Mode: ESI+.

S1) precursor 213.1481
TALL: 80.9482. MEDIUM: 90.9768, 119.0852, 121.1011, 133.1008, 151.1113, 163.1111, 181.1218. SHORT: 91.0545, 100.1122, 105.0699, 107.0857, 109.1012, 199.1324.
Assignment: Ion C12H21O3+, likely [M+H]+ of C12H20O3; structure open. Some main peaks are unassigned, so the spectrum may be mixed. Observed at 3.3 min.

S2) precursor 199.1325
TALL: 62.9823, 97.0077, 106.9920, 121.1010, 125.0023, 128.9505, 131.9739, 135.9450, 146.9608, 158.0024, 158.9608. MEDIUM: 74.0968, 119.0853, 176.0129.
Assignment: Ion C11H19O3+, likely [M+H]+ of C11H18O3; structure open. Some main peaks are unassigned, so the spectrum may be mixed. Observed at 3.3 min.

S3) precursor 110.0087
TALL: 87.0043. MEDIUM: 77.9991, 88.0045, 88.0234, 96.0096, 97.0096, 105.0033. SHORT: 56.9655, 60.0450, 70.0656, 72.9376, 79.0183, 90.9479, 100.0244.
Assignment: Reads as magnesium adduct ion (MgC3H4NO2+). Observed at 3.3 min.

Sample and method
Source: Homo sapiens
Mass spectrometer: Q Exactive
Material: blood plasma
Dataset: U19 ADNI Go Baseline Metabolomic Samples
Tags: plasma
